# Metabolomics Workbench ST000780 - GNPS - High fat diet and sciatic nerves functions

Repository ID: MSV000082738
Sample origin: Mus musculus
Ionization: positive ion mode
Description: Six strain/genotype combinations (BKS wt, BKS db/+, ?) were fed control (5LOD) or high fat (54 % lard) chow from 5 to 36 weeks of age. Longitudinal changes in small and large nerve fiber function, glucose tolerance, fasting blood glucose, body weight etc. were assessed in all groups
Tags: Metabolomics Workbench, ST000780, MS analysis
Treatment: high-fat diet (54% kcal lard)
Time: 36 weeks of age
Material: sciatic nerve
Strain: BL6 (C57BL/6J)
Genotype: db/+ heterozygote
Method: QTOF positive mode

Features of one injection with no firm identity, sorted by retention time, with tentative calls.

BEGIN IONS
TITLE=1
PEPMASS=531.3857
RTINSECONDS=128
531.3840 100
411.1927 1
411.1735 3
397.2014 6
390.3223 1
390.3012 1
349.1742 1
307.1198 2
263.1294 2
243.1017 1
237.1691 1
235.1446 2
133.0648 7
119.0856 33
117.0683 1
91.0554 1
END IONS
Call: C27H56NaO8+; most likely C27H56O8 as [M+Na]+. No structure assigned. Another ion of the same compound would help confirm this. Estimated probability 0.86.

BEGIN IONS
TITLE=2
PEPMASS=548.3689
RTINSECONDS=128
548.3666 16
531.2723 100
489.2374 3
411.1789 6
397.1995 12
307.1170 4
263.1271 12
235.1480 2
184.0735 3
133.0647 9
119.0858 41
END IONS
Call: The ion is C28H55NO7P+. Much of the strong signal is not assigned to this ion.

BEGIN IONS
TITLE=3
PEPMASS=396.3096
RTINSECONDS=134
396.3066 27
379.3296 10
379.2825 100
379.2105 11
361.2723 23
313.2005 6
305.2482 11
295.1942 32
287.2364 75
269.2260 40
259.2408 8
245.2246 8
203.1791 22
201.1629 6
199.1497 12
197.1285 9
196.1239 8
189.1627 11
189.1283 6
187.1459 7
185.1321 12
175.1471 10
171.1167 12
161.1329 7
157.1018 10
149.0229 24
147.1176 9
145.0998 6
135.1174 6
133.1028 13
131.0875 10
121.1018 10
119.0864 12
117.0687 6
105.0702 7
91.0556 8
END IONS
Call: A weak lead: MG 20:4, C23H38O4, [M+NH4]+. Estimated probability 0.64.

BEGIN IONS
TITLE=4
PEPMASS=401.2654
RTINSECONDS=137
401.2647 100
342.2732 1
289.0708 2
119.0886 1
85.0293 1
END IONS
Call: The ion is C23H38NaO4+. Another ion of the same compound would help confirm this.

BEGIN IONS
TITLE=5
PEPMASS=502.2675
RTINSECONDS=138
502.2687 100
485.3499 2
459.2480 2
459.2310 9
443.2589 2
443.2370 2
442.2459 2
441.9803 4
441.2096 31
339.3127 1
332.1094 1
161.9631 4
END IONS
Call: The ion is C23H46KNO6P+. Another ion of the same compound would help confirm this.

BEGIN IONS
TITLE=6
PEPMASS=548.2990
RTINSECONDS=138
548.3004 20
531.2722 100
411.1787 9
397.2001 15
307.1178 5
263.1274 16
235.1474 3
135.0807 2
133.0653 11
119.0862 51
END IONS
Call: C33H42NO6+; most likely C33H38O6 as [M+NH4]+. No structure assigned. Estimated probability 0.90.

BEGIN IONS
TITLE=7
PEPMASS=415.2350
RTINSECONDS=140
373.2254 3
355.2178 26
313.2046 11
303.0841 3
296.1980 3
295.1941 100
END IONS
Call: Ranked ion formulas (unconfirmed): C19H35N4O4S+ (score 0.09, explains 86%). Precursor loses C2H4O2 to 355.2178.

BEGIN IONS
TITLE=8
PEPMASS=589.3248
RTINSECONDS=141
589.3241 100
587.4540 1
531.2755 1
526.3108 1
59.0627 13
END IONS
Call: Tentative composition C35H45N2O6+. Another ion of the same compound would help confirm this.

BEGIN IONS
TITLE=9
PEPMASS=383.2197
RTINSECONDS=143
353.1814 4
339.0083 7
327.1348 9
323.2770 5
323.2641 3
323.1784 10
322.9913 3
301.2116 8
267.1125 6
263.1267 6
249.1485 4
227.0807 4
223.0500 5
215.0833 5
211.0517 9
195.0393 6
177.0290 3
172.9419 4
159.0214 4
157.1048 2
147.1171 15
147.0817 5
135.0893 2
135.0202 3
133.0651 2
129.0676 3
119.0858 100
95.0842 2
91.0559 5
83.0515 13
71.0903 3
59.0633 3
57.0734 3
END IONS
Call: By mass alone: 147.1171 C11H15+, 119.0858 C9H11+.

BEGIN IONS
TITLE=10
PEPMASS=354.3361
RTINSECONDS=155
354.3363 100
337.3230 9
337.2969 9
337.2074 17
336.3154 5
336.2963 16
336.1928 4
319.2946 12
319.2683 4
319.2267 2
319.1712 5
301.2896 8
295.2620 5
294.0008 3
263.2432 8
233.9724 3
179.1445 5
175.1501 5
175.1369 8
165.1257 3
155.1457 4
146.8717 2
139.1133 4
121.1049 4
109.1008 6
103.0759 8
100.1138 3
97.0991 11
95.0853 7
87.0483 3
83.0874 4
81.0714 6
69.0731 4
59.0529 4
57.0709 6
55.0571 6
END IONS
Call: The ion is C22H44NO2+. This scan alone may not settle the call.

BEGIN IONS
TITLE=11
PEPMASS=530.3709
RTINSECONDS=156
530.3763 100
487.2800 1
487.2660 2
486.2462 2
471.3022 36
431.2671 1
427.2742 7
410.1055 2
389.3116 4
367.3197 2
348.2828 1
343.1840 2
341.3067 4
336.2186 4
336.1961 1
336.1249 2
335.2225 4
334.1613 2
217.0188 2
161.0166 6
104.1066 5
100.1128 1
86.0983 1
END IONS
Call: Precursor loses C3H9N to 471.3022. By mass alone: 104.1066 C5H14NO+.

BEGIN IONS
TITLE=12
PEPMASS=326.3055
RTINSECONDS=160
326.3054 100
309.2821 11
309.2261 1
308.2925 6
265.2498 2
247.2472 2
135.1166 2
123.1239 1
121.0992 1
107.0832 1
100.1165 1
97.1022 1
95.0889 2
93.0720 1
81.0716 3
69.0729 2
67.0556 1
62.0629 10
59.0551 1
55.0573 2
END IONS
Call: Tentative composition C20H40NO2+. This scan alone may not settle the call.

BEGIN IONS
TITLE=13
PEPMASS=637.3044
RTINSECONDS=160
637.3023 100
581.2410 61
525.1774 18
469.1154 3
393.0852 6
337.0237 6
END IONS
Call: Tentative composition C33H51O8P2+. Another ion of the same compound would help confirm this. Estimated probability 0.56.

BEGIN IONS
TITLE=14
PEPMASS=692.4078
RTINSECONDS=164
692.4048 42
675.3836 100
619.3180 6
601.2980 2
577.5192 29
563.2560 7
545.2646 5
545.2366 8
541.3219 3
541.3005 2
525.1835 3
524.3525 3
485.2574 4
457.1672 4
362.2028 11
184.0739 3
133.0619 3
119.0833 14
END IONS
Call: Ranked ion formulas (unconfirmed): C32H64NNaO11P+ (score 0.48, explains 72%); C34H59N3NaO10+ (score 0.10, explains 72%). Precursor loses NH3 to 675.3836.

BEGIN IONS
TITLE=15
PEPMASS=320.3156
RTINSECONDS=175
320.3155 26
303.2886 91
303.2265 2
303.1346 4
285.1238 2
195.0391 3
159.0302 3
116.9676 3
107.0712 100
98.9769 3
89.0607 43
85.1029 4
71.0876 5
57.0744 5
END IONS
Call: [M+NH4]+ of C18H38O3; a weak lead is 2-(2-tetradecoxyethoxy)ethanol, CCCCCCCCCCCCCCOCCOCCO or something close to it. Estimated probability 0.62.
Candidates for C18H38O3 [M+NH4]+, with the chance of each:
0.62 2-(2-tetradecoxyethoxy)ethanol, CCCCCCCCCCCCCCOCCOCCO
0.38 not listed

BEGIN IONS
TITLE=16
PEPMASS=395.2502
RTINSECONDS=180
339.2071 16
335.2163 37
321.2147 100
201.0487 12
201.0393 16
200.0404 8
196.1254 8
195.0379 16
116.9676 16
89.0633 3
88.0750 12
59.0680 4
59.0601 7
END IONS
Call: By mass alone: 88.0750 C4H10NO+, 59.0601 C2H7N2+.
